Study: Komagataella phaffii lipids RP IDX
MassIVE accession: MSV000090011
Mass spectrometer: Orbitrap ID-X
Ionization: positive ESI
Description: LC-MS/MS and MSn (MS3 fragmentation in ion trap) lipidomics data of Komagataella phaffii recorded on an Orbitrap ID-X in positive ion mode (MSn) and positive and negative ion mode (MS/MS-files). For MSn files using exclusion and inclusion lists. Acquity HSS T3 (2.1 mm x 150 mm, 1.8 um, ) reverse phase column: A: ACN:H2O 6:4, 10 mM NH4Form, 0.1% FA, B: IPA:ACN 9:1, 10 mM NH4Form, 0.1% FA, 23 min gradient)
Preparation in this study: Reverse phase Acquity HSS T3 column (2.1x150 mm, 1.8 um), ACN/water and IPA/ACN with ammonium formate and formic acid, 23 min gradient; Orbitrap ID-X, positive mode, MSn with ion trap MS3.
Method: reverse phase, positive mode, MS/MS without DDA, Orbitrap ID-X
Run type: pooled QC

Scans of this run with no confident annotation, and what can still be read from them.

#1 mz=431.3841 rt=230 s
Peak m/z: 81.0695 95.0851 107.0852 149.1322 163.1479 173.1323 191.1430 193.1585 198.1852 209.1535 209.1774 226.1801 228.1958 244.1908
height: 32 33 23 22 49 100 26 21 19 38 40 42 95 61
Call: Tentative formulas, best first: C24H51N2O4+ (score 0.72, explains 100%). Under C24H51N2O4+: fragments: 244.1908 C13H26NO3+, 228.1958 C13H26NO2+, 226.1801 C13H24NO2+, 209.1535 C13H21O2+, 198.1852 C12H24NO+, 193.1585 C13H21O+, 191.1430 C13H19O+, 173.1323 C13H17+, 163.1479 C12H19+, 149.1322 C11H17+, 107.0852 C8H11+, 95.0851 C7H11+, 81.0695 C6H9+.

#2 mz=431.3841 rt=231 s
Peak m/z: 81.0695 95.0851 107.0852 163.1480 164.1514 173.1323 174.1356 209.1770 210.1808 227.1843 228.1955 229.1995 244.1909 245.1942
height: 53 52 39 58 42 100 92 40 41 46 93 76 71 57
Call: Fragments with one fitting formula: 173.1323 C13H17+, 163.1480 C12H19+, 107.0852 C8H11+, 95.0851 C7H11+, 81.0695 C6H9+. Tentative formulas, best first: C24H51N2O4+ (score 0.42, explains 71%).

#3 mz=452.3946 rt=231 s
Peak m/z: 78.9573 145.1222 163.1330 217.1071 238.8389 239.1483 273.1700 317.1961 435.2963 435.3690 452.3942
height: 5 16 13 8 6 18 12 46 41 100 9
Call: Ion formula C24H54NO6+; adduct and structure open. A better scan would help confirm this.

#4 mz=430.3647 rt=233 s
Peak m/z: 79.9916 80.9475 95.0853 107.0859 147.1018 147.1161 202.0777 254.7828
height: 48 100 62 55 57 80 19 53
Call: Fragments with one fitting formula: 147.1161 C11H15+, 95.0853 C7H11+.

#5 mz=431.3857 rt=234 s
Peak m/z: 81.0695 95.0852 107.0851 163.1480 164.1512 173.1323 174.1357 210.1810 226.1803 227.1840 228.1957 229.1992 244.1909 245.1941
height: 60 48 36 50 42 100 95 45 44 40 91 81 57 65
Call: Fragments with one fitting formula: 173.1323 C13H17+, 163.1480 C12H19+, 107.0851 C8H11+, 95.0852 C7H11+, 81.0695 C6H9+.

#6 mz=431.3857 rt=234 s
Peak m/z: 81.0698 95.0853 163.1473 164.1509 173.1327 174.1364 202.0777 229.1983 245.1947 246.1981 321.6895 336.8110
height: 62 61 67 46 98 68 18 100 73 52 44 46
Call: Fragments with one fitting formula: 163.1473 C12H19+, 95.0853 C7H11+, 81.0698 C6H9+.

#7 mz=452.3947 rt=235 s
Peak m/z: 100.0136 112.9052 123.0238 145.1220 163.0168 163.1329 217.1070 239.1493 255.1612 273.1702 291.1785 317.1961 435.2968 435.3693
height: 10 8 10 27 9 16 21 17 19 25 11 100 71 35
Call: Ion formula C24H54NO6+; adduct and structure open. A better scan would help confirm this. Much of the strong signal is not assigned to this ion.

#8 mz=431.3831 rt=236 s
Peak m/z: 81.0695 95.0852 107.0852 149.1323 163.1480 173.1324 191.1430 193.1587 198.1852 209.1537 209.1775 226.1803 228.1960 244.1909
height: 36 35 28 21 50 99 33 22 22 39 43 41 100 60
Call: Fragments with one fitting formula: 173.1324 C13H17+, 163.1480 C12H19+, 149.1323 C11H17+, 107.0852 C8H11+, 95.0852 C7H11+, 81.0695 C6H9+. Tentative formulas, best first: C24H51N2O4+ (score 0.22, explains 96%).

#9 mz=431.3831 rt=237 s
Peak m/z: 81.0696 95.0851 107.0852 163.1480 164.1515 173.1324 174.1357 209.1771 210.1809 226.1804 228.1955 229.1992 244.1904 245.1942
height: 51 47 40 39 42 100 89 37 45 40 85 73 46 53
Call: Fragments with one fitting formula: 173.1324 C13H17+, 163.1480 C12H19+, 107.0852 C8H11+, 95.0851 C7H11+, 81.0696 C6H9+. Tentative formulas, best first: C24H51N2O4+ (score 0.08, explains 66%).

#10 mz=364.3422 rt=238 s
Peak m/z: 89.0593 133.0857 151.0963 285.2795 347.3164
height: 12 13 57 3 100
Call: Ion formula C20H46NO4+; adduct and structure open.

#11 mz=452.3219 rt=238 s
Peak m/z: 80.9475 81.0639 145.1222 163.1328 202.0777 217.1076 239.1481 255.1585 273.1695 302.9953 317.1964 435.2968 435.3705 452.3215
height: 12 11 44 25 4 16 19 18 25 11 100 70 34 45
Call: Fragments with one fitting formula: 163.1328 C8H19O3+, 145.1222 C8H17O2+.

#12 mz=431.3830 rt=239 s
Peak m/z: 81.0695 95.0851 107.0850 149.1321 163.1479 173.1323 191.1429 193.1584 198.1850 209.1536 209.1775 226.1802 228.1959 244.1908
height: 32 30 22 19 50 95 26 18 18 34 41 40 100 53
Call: Fragments with one fitting formula: 173.1323 C13H17+, 163.1479 C12H19+, 149.1321 C11H17+, 107.0850 C8H11+, 95.0851 C7H11+, 81.0695 C6H9+. Tentative formulas, best first: C24H51N2O4+ (score 0.24, explains 100%).

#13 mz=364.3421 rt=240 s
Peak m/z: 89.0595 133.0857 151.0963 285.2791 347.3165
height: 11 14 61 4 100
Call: Ion formula C20H46NO4+; adduct and structure open.

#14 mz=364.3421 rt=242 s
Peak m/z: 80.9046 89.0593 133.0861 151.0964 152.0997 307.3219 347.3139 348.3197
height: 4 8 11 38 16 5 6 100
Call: Ion formula C20H46NO4+; adduct and structure open. A better scan would help confirm this. Much of the strong signal is not assigned to this ion.

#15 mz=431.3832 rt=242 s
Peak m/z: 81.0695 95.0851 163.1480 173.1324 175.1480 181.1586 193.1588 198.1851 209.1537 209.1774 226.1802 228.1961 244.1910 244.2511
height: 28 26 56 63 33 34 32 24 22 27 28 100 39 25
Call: Fragments with one fitting formula: 173.1324 C13H17+, 163.1480 C12H19+, 95.0851 C7H11+, 81.0695 C6H9+.

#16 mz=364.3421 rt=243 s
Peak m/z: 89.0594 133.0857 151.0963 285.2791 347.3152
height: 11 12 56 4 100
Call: [M+NH4]+ of C20H42O4; probably 2-[2-(2-tetradecoxyethoxy)ethoxy]ethanol, CCCCCCCCCCCCCCOCCOCCOCCO or a near isomer. Likely class: Organooxygen compounds. Estimated probability 0.71.
Peaks:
- 151.0963: C6H15O4+
- 347.3152: C20H43O4+ (loss of NH3)
Structure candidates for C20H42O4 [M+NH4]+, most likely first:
- 2-[2-(2-tetradecoxyethoxy)ethoxy]ethanol, CCCCCCCCCCCCCCOCCOCCOCCO: 0.71
- other: 0.29

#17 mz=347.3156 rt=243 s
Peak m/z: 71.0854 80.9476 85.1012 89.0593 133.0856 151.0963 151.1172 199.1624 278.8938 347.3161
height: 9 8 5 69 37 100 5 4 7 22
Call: [M+H]+ of C20H42O4; probably 2-[2-(2-tetradecoxyethoxy)ethoxy]ethanol, CCCCCCCCCCCCCCOCCOCCOCCO or a near isomer. Likely class: Organooxygen compounds. Estimated probability 0.73.
Peaks:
- 71.0854: C5H11+
- 85.1012: C6H13+
- 151.0963: C6H15O4+
- 347.3161: C20H43O4+ precursor
Structure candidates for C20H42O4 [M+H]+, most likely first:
- 2-[2-(2-tetradecoxyethoxy)ethoxy]ethanol, CCCCCCCCCCCCCCOCCOCCOCCO: 0.73
- other: 0.27

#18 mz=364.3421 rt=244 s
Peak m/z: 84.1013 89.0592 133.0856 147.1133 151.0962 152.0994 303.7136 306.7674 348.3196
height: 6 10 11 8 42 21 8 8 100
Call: Ion formula C20H46NO4+; adduct and structure open. A better scan would help confirm this. Much of the strong signal is not assigned to this ion.

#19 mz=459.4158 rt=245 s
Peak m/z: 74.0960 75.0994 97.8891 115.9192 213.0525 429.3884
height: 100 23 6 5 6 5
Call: Fragments with one fitting formula: 74.0960 C4H12N+. Tentative formulas, best first: C26H55N2O4+ (score 0.11, explains 44%).

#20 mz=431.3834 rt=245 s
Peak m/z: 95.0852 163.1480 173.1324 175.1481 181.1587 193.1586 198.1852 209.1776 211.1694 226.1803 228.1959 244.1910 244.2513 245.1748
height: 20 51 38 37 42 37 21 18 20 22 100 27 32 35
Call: Fragments with one fitting formula: 173.1324 C13H17+, 163.1480 C12H19+, 95.0852 C7H11+. Tentative formulas, best first: C24H51N2O4+ (score 0.30, explains 86%).

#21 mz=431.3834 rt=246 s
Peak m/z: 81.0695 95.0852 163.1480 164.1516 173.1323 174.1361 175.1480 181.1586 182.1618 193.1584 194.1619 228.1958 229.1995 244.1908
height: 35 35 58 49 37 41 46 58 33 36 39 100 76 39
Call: Fragments with one fitting formula: 173.1323 C13H17+, 163.1480 C12H19+, 95.0852 C7H11+, 81.0695 C6H9+.

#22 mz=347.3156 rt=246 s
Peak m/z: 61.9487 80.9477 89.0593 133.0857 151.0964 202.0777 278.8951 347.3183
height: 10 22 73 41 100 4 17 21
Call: [M+H]+ of C20H42O4; probably 2-[2-(2-tetradecoxyethoxy)ethoxy]ethanol, CCCCCCCCCCCCCCOCCOCCOCCO or a near isomer. Estimated probability 0.72.
Peaks:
- 151.0964: C6H15O4+
- 347.3183: C20H43O4+ precursor
Structure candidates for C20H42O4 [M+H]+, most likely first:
- 2-[2-(2-tetradecoxyethoxy)ethoxy]ethanol, CCCCCCCCCCCCCCOCCOCCOCCO: 0.72
- other: 0.28

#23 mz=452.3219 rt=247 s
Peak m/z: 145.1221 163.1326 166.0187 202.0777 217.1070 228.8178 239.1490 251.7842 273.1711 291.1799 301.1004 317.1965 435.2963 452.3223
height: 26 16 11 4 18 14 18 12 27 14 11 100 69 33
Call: Ion formula probably C22H46NO8+.

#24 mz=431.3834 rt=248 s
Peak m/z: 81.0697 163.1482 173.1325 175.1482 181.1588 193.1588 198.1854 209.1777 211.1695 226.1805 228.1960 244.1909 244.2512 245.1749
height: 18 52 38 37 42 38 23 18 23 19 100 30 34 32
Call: Fragments with one fitting formula: 173.1325 C13H17+, 163.1482 C12H19+, 81.0697 C6H9+. Tentative formulas, best first: C24H51N2O4+ (score 0.20, explains 78%).

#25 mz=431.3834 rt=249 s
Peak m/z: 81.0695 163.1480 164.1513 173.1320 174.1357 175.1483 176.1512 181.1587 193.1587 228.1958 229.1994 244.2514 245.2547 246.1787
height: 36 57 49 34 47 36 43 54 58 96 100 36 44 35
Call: Fragments with one fitting formula: 173.1320 C13H17+, 163.1480 C12H19+, 81.0695 C6H9+.

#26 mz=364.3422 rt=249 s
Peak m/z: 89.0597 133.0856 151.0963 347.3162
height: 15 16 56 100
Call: Ion formula C20H46NO4+; adduct and structure open.

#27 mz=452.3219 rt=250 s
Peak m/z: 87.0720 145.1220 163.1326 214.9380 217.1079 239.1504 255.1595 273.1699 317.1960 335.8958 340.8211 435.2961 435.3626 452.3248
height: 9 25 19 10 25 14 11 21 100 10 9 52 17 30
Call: Ion formula probably C22H46NO8+.

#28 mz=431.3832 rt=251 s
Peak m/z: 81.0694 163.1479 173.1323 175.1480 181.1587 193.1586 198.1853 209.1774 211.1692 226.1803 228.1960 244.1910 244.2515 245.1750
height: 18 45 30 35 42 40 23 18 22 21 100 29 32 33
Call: Fragments with one fitting formula: 173.1323 C13H17+, 163.1479 C12H19+, 81.0694 C6H9+. Tentative formulas, best first: C24H51N2O4+ (score 0.19, explains 89%).

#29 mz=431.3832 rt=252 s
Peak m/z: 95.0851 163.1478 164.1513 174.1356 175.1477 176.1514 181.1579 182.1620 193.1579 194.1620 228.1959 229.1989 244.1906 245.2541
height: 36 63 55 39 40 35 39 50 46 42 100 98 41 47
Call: Fragments with one fitting formula: 163.1478 C12H19+, 95.0851 C7H11+.
